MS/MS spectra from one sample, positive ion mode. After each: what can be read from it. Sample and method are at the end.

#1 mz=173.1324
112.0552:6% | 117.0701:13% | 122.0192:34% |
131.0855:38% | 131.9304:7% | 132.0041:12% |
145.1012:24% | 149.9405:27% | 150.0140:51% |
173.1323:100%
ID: The ion is C13H17+. Possibly formed in the source. RT = 284 s

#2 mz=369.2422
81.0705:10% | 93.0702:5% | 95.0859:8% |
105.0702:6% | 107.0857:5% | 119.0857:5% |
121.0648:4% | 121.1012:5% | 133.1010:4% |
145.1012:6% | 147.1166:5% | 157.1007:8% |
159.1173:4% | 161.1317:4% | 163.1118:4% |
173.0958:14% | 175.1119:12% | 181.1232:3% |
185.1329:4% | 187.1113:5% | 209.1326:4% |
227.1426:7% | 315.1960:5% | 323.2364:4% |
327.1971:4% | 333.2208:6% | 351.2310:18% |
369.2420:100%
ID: The ion is C24H33O3+. Class: Steroids and steroid derivatives. RT = 288 s.
Annotated peaks: m/z 81.0705 C6H9+; m/z 93.0702 C7H9+; m/z 95.0859 C7H11+; m/z 105.0702 C8H9+; m/z 107.0857 C8H11+; m/z 119.0857 C9H11+; m/z 121.0648 C8H9O+; m/z 121.1012 C9H13+; m/z 133.1010 C10H13+; m/z 145.1012 C11H13+; m/z 147.1166 C11H15+; m/z 157.1007 C12H13+; m/z 159.1173 C12H15+; m/z 161.1317 C12H17+; m/z 163.1118 C11H15O+; m/z 173.0958 C12H13O+ (loss of C12H20O2); m/z 175.1119 C12H15O+ (loss of C12H18O2); m/z 181.1232 C11H17O2+ (loss of C13H16O); m/z 185.1329 C14H17+ (loss of C10H16O3); m/z 187.1113 C13H15O+ (loss of C11H18O2); m/z 209.1326 C16H17+ (loss of C8H16O3); m/z 227.1426 C16H19O+ (loss of C8H14O2); m/z 315.1960 C20H27O3+ (loss of C4H6); m/z 323.2364 C23H31O+ (loss of CH2O2); m/z 327.1971 C21H27O3+ (loss of C3H6); m/z 333.2208 C24H29O+ (loss of 2 H2O); m/z 369.2420 C24H33O3+ (precursor)

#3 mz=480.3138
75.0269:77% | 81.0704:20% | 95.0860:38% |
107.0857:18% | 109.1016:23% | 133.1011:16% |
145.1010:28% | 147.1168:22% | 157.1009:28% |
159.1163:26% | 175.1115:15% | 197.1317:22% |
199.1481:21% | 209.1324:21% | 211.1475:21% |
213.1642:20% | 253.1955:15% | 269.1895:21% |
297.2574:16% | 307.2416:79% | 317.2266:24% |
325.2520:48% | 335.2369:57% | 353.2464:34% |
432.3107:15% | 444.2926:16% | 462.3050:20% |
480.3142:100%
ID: Ion C27H46NO4S+, likely [M+H]+ of C27H45NO4S; structure open. Class: Steroids and steroid derivatives. RT = 284 s.
Possible structures for C27H45NO4S [M+H]+ (probability): CSCCNC(=O)C=CC(C)C1CCC2C3C(O)C(O)C4CC(O)CCC4(C)C3CCC12C (in silico), p=0.11; CSCCNC(=O)CC=C(C)C1CCC2C3C(O)CC4CC(O)CCC4(C)C3CC(O)C12C (in silico), p=0.04; not listed, p=0.85
Annotated peaks: m/z 75.0269 C3H7S+; m/z 81.0704 C6H9+; m/z 95.0860 C7H11+; m/z 107.0857 C8H11+; m/z 109.1016 C8H13+; m/z 133.1011 C10H13+; m/z 145.1010 C11H13+; m/z 147.1168 C11H15+; m/z 157.1009 C12H13+; m/z 159.1163 C12H15+; m/z 175.1115 C12H15O+; m/z 199.1481 C15H19+; m/z 209.1324 C16H17+; m/z 211.1475 C16H19+; m/z 213.1642 C16H21+; m/z 253.1955 C19H25+; m/z 269.1895 C19H25O+; m/z 297.2574 C22H33+ (loss of C5H13NO4S); m/z 317.2266 C24H29+ (loss of C3H17NO4S); m/z 325.2520 C23H33O+ (loss of C4H13NO3S); m/z 335.2369 C24H31O+ (loss of C3H15NO3S); m/z 432.3107 C26H42NO4+ (loss of CH4S); m/z 444.2926 C27H42NO2S+ (loss of 2 H2O); m/z 462.3050 C27H44NO3S+ (loss of H2O); m/z 480.3142 C27H46NO4S+ (precursor)

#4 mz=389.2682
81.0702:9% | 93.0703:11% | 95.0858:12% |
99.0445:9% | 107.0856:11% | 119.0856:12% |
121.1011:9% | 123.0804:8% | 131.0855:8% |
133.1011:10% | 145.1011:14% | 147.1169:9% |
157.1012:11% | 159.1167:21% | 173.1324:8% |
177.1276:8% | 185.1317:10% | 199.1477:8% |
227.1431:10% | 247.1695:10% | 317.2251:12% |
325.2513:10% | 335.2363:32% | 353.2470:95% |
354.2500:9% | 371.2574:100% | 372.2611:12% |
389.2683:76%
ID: [M+H-2H2O]+ of C24H40O6; probably CC(CCC(=O)O)C1CCC2C3C(O)C(O)C4CC(O)CCC4(C)C3CC(O)C12C or a near isomer. Class: Steroids and steroid derivatives. RT = 274 s.
Possible structures (probability): 3beta,7alpha,12alpha-Trihydroxychol-5-en-24-oic Acid, CC(CCC(=O)O)C1CCC2C3C(O)C=C4CC(O)CCC4(C)C3CC(O)C12C as [M+H-H2O]+, p=0.11; CC(CCC(=O)O)C1CCC2C3C(O)C(O)C4CC(O)CCC4(C)C3CC(O)C12C as [M+H-2H2O]+, p=0.05; CC(CCC(=O)O)C1CCC2C3C(=O)C(O)C4CC(O)CCC4(C)C3CCC12C as [M+H-H2O]+, p=0.04; not listed, p=0.80
Annotated peaks: m/z 81.0702 C6H9+; m/z 93.0703 C7H9+; m/z 95.0858 C7H11+; m/z 99.0445 C5H7O2+; m/z 107.0856 C8H11+; m/z 119.0856 C9H11+; m/z 121.1011 C9H13+; m/z 123.0804 C8H11O+; m/z 131.0855 C10H11+; m/z 133.1011 C10H13+; m/z 145.1011 C11H13+; m/z 147.1169 C11H15+; m/z 157.1012 C12H13+; m/z 159.1167 C12H15+; m/z 173.1324 C13H17+; m/z 177.1276 C12H17O+; m/z 185.1317 C14H17+; m/z 199.1477 C15H19+ (loss of C9H18O4); m/z 227.1431 C16H19O+ (loss of C8H18O3); m/z 247.1695 C16H23O2+ (loss of C8H14O2); m/z 335.2363 C24H31O+ (loss of 3 H2O); m/z 353.2470 C24H33O2+ (loss of 2 H2O); m/z 371.2574 C24H35O3+ (loss of H2O); m/z 389.2683 C24H37O4+ (precursor)

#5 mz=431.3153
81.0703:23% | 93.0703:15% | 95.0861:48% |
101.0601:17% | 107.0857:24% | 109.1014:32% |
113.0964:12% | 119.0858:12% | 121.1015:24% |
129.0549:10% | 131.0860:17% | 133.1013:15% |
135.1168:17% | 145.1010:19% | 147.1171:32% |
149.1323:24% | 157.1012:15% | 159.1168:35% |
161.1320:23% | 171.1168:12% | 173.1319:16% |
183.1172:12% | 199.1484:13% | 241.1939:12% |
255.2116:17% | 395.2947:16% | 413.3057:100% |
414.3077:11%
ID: [M+H-2H2O]+ of C27H46O6; probably CC(CCCC(CO)C(=O)O)C1CCC2C3C(O)CC4CC(O)CCC4(C)C3CC(O)C12C or a near isomer. Class: Steroids and steroid derivatives. RT = 286 s.
Possible structures for C27H46O6 [M+H-2H2O]+ (probability): CC(CCCC(CO)C(=O)O)C1CCC2C3C(O)CC4CC(O)CCC4(C)C3CC(O)C12C, p=0.31; CC(CCC(O)C(C)C(=O)O)C1CCC2C3C(O)CC4CC(O)CCC4(C)C3CC(O)C12C, p=0.07; CC(CC(O)CC(C)C1CCC2C3C(O)CC4CC(O)CCC4(C)C3CC(O)C12C)C(=O)O, p=0.04; not listed, p=0.58
Annotated peaks: m/z 81.0703 C6H9+; m/z 93.0703 C7H9+; m/z 95.0861 C7H11+; m/z 101.0601 C5H9O2+; m/z 107.0857 C8H11+; m/z 109.1014 C8H13+; m/z 113.0964 C7H13O+; m/z 119.0858 C9H11+; m/z 121.1015 C9H13+; m/z 129.0549 C6H9O3+; m/z 131.0860 C10H11+; m/z 133.1013 C10H13+; m/z 135.1168 C10H15+; m/z 145.1010 C11H13+; m/z 147.1171 C11H15+; m/z 149.1323 C11H17+; m/z 157.1012 C12H13+; m/z 159.1168 C12H15+; m/z 161.1320 C12H17+; m/z 171.1168 C13H15+; m/z 173.1319 C13H17+; m/z 183.1172 C14H15+; m/z 199.1484 C15H19+; m/z 255.2116 C19H27+ (loss of C8H16O4); m/z 395.2947 C27H39O2+ (loss of 2 H2O); m/z 413.3057 C27H41O3+ (loss of H2O)

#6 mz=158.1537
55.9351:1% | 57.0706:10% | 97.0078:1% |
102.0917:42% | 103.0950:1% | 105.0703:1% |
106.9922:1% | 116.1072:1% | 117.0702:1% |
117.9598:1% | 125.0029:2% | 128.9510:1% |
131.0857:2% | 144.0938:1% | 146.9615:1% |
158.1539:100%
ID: Ion C9H20NO+, likely [M+H]+ of C9H19NO; structure open. This scan alone may not settle the call. RT = 276 s.
Annotated peaks: m/z 57.0706 C4H9+ (loss of C5H11NO); m/z 102.0917 C5H12NO+ (loss of C4H8); m/z 158.1539 C9H20NO+ (precursor)

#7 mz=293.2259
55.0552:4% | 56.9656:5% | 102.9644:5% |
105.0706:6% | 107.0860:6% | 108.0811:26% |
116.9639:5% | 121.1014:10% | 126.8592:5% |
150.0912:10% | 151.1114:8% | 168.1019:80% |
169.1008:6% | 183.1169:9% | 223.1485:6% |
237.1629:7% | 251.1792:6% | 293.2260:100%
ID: Ion formula probably C22H29+. Another ion of the same compound would help confirm this. Much of the strong signal is not assigned to this ion. RT = 277 s

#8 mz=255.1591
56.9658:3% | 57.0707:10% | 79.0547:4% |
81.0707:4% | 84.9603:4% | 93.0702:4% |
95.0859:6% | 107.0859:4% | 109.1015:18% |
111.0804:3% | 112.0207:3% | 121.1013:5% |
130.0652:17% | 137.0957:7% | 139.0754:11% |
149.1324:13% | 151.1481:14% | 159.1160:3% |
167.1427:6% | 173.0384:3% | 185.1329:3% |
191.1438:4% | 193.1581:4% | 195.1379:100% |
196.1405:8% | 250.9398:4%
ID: Ion C14H23O4+, likely [M+H]+ of C14H22O4; structure open. This scan alone may not settle the call. RT = 287 s.
Annotated peaks: m/z 57.0707 C4H9+ (loss of C10H14O4); m/z 93.0702 C7H9+ (loss of C7H14O4); m/z 95.0859 C7H11+ (loss of C7H12O4); m/z 109.1015 C8H13+ (loss of C6H10O4); m/z 121.1013 C9H13+ (loss of C5H10O4); m/z 137.0957 C9H13O+ (loss of C5H10O3); m/z 139.0754 C8H11O2+ (loss of C6H12O2); m/z 149.1324 C11H17+ (loss of C3H6O4); m/z 151.1481 C11H19+ (loss of C3H4O4); m/z 167.1427 C11H19O+ (loss of C3H4O3); m/z 193.1581 C13H21O+ (loss of CH2O3); m/z 195.1379 C12H19O2+ (loss of C2H4O2)

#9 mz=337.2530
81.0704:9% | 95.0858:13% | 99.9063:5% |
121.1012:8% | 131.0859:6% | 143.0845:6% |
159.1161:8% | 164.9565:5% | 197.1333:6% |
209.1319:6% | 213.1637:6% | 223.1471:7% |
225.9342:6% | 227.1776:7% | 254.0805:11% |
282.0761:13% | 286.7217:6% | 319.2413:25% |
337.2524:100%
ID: The ion is C24H33O+. This scan alone may not settle the call. RT = 291 s.
Possible structures for C24H36O3 [M+H-2H2O]+ (probability): CC(CCC=O)C1CCC2C3C(=O)CC4CC(=O)CCC4(C)C3CCC12C, p=0.05; CC(CCC=O)C1CCC2C3CCC4CC(=O)CCC4(C)C3CC(=O)C12C, p=0.04; C=CCC(C)C1CCC2C3C(=O)CC4CC(O)CCC4(C)C3CC(=O)C12C (in silico), p=0.03; not listed, p=0.88
Annotated peaks: m/z 81.0704 C6H9+; m/z 95.0858 C7H11+; m/z 121.1012 C9H13+; m/z 131.0859 C10H11+; m/z 159.1161 C12H15+ (loss of C12H18O); m/z 197.1333 C15H17+ (loss of C9H16O); m/z 209.1319 C16H17+ (loss of C8H16O); m/z 213.1637 C16H21+ (loss of C8H12O); m/z 319.2413 C24H31+ (loss of H2O); m/z 337.2524 C24H33O+ (precursor)

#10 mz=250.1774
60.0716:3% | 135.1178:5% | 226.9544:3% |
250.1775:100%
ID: The ion is C13H25NNaO2+. Another ion of the same compound would help confirm this. RT = 284 s

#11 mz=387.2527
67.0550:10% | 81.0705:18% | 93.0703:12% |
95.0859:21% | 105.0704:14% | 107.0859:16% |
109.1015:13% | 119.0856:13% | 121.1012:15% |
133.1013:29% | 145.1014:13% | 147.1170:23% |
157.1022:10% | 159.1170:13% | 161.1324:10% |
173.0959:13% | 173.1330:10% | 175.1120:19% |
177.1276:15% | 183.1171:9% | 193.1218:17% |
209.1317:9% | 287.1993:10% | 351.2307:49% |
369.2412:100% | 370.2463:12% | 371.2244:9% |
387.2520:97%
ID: Ion C24H35O4+, likely [M+H]+ of C24H34O4; structure open. Class: Steroids and steroid derivatives. RT = 285 s.
Annotated peaks: m/z 67.0550 C5H7+; m/z 81.0705 C6H9+; m/z 93.0703 C7H9+; m/z 95.0859 C7H11+; m/z 105.0704 C8H9+; m/z 107.0859 C8H11+; m/z 109.1015 C8H13+; m/z 119.0856 C9H11+; m/z 121.1012 C9H13+; m/z 133.1013 C10H13+; m/z 145.1014 C11H13+; m/z 147.1170 C11H15+; m/z 157.1022 C12H13+; m/z 159.1170 C12H15+; m/z 161.1324 C12H17+; m/z 173.0959 C12H13O+; m/z 173.1330 C13H17+; m/z 175.1120 C12H15O+; m/z 177.1276 C12H17O+; m/z 183.1171 C14H15+; m/z 193.1218 C12H17O2+ (loss of C12H18O2); m/z 387.2520 C24H35O4+ (precursor)

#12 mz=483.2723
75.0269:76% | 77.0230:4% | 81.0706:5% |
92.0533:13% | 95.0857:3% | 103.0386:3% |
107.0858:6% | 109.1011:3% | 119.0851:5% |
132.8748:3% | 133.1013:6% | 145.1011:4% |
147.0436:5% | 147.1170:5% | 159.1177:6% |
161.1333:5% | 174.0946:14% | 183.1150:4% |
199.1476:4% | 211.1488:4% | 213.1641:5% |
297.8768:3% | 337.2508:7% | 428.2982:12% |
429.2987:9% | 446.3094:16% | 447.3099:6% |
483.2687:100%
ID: By mass alone: 147.1170 C11H15+, 145.1011 C11H13+, 133.1013 C10H13+, 119.0851 C9H11+, 107.0858 C8H11+. RT = 276 s

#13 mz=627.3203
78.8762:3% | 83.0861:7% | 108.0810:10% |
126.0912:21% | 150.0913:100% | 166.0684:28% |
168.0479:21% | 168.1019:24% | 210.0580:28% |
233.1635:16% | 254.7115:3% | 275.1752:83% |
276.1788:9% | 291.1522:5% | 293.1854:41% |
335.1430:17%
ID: Ion formula probably C33H47N4O6S+. RT = 277 s.
Annotated peaks: m/z 83.0861 C6H11+; m/z 108.0810 C7H10N+; m/z 126.0912 C7H12NO+; m/z 150.0913 C9H12NO+; m/z 166.0684 C9H12NS+; m/z 168.0479 C8H10NOS+; m/z 168.1019 C9H14NO2+; m/z 210.0580 C10H12NO2S+; m/z 275.1752 C16H23N2O2+; m/z 291.1522 C16H23N2OS+; m/z 293.1854 C16H25N2O3+

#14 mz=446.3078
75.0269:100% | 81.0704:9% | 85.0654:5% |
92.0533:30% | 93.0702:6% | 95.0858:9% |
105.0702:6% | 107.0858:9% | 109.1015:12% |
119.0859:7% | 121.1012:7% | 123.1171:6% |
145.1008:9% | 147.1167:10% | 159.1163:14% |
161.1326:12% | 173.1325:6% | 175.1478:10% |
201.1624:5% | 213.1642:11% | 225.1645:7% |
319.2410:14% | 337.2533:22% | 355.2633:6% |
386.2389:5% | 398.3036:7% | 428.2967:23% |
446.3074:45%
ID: Ion formula probably C27H44NO2S+. RT = 286 s.
Possible structures (probability): CSCCNC(=O)CCC(C)C1CCC2C3C(O)C(O)C4CC(O)CCC4(C)C3CCC12C as [M+H-2H2O]+, p=0.17; CSCCNC(=O)CCC(C)C1CCC2C3C(O)CC4CC(=O)CCC4(C)C3CCC12C as [M+H-H2O]+ (in silico), p=0.06; not listed, p=0.77
Annotated peaks: m/z 75.0269 C3H7S+; m/z 81.0704 C6H9+; m/z 85.0654 C5H9O+; m/z 92.0533 C3H10NS+; m/z 93.0702 C7H9+; m/z 95.0858 C7H11+; m/z 105.0702 C8H9+; m/z 107.0858 C8H11+; m/z 109.1015 C8H13+; m/z 119.0859 C9H11+; m/z 121.1012 C9H13+; m/z 123.1171 C9H15+; m/z 145.1008 C11H13+; m/z 147.1167 C11H15+; m/z 159.1163 C12H15+; m/z 161.1326 C12H17+; m/z 173.1325 C13H17+; m/z 175.1478 C13H19+; m/z 213.1642 C16H21+; m/z 225.1645 C17H21+; m/z 337.2533 C24H33O+ (loss of C3H11NOS); m/z 355.2633 C24H35O2+ (loss of C3H9NS); m/z 446.3074 C27H44NO2S+ (precursor)

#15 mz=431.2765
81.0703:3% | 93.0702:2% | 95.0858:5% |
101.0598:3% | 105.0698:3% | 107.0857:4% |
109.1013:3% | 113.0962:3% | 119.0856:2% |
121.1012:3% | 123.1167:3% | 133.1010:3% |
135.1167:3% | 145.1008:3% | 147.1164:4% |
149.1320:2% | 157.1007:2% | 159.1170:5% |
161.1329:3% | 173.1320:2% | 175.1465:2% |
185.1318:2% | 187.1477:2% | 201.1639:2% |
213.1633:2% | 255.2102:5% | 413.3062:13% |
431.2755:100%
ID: Ion C24H40NaO5+, likely [M+Na]+ of C24H40O5; structure open. Class: Steroids and steroid derivatives. RT = 281 s.
Possible structures for C24H40O5 [M+Na]+ (probability): cholic acid, CC(CCC(=O)O)C1CCC2C3C(O)CC4CC(O)CCC4(C)C3CC(O)C12C, p=0.22; CC(C(=O)OCCO)C1CCC2C3C(O)CC4CC(O)CCC4(C)C3CCC12C, p=0.05; 3alpha,11beta,12beta-Trihydroxy-5beta-cholan-24-oic Acid, CC(CCC(=O)O)C1CCC2C3CCC4CC(O)CCC4(C)C3C(O)C(O)C12C, p=0.04; 6a,12a-Dihydroxylithocholic acid, CC(CCC(=O)O)C1CCC2C3CC(O)C4CC(O)CCC4(C)C3CC(O)C12C, p=0.04; 1,3,12-Trihydroxycholan-24-oic acid, CC(CCC(=O)O)C1CCC2C3CCC4CC(O)CC(O)C4(C)C3CC(O)C12C, p=0.03; not listed, p=0.62
Annotated peaks: m/z 81.0703 C6H9+; m/z 93.0702 C7H9+; m/z 95.0858 C7H11+; m/z 101.0598 C5H9O2+; m/z 105.0698 C8H9+; m/z 107.0857 C8H11+; m/z 109.1013 C8H13+; m/z 113.0962 C7H13O+; m/z 119.0856 C9H11+; m/z 121.1012 C9H13+; m/z 123.1167 C9H15+; m/z 133.1010 C10H13+; m/z 135.1167 C10H15+; m/z 145.1008 C11H13+; m/z 147.1164 C11H15+; m/z 149.1320 C11H17+; m/z 157.1007 C12H13+; m/z 159.1170 C12H15+; m/z 161.1329 C12H17+; m/z 173.1320 C13H17+; m/z 185.1318 C14H17+; m/z 187.1477 C14H19+; m/z 201.1639 C15H21+; m/z 213.1633 C16H21+; m/z 255.2102 C19H27+ (loss of C5H13NaO5); m/z 431.2755 C24H40NaO5+ (precursor)

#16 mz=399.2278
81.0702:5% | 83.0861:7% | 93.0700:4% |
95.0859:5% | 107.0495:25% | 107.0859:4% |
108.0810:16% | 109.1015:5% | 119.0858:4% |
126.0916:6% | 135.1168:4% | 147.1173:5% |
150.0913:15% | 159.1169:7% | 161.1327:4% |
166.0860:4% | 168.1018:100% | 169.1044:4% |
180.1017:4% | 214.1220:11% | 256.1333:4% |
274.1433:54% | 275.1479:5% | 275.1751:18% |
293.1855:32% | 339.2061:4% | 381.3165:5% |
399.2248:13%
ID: Ion C23H31N2O4+, likely [M+H]+ of C23H30N2O4; structure open. RT = 275 s.
Annotated peaks: m/z 81.0702 C6H9+; m/z 83.0861 C6H11+; m/z 93.0700 C7H9+; m/z 95.0859 C7H11+; m/z 107.0495 C7H7O+; m/z 108.0810 C7H10N+; m/z 109.1015 C8H13+; m/z 119.0858 C9H11+; m/z 126.0916 C7H12NO+; m/z 147.1173 C11H15+; m/z 150.0913 C9H12NO+; m/z 159.1169 C12H15+; m/z 168.1018 C9H14NO2+; m/z 214.1220 C14H16NO+ (loss of C9H15NO3); m/z 274.1433 C16H20NO3+ (loss of C7H11NO); m/z 275.1751 C16H23N2O2+ (loss of C7H8O2); m/z 293.1855 C16H25N2O3+ (loss of C7H6O); m/z 339.2061 C21H27N2O2+ (loss of C2H4O2); m/z 399.2248 C23H31N2O4+ (precursor)

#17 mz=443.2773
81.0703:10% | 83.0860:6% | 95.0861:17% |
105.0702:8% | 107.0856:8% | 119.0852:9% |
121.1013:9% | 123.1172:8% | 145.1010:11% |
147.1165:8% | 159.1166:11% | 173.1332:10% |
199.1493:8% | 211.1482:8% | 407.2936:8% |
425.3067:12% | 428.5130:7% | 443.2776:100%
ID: Ion formula probably C27H39O5+. This scan alone may not settle the call. RT = 273 s.
Annotated peaks: m/z 81.0703 C6H9+; m/z 83.0860 C6H11+; m/z 95.0861 C7H11+; m/z 105.0702 C8H9+; m/z 107.0856 C8H11+; m/z 119.0852 C9H11+; m/z 121.1013 C9H13+; m/z 123.1172 C9H15+; m/z 145.1010 C11H13+; m/z 147.1165 C11H15+; m/z 159.1166 C12H15+; m/z 173.1332 C13H17+; m/z 199.1493 C15H19+; m/z 211.1482 C16H19+; m/z 443.2776 C27H39O5+ (precursor)

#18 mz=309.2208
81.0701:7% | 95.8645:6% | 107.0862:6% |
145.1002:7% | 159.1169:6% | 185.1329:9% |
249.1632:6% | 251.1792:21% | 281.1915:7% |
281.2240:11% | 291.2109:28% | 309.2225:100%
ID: Ion formula probably C22H29O+. RT = 280 s.
Annotated peaks: m/z 81.0701 C6H9+; m/z 107.0862 C8H11+; m/z 159.1169 C12H15+ (loss of C10H14O); m/z 185.1329 C14H17+ (loss of C8H12O); m/z 249.1632 C19H21+ (loss of C3H8O); m/z 251.1792 C19H23+ (loss of C3H6O); m/z 291.2109 C22H27+ (loss of H2O); m/z 309.2225 C22H29O+ (precursor)

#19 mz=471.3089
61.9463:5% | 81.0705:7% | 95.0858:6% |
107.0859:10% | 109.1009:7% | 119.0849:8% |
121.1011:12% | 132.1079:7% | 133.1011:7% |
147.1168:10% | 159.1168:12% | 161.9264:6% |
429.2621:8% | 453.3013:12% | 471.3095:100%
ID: Ion formula probably C29H43O5+. This scan alone may not settle the call. RT = 274 s.
Annotated peaks: m/z 81.0705 C6H9+; m/z 95.0858 C7H11+; m/z 107.0859 C8H11+; m/z 109.1009 C8H13+; m/z 119.0849 C9H11+; m/z 121.1011 C9H13+; m/z 133.1011 C10H13+; m/z 147.1168 C11H15+; m/z 159.1168 C12H15+; m/z 453.3013 C29H41O4+ (loss of H2O); m/z 471.3095 C29H43O5+ (precursor)

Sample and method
Organism: Rattus norvegicus
Acquired on: Q Exactive
Run details: sleep: ad libitum; method: C18 reverse phase, positive mode, Q Exactive; material: feces; extract: methanol-water methanol-water (1:1); latitude and longitude as deposited: 42.06 N, 87.67 W; time: time point 3; treatment: control diet; strain: Sprague Dawley
Data set: ONR Primary - Stool and Plasma
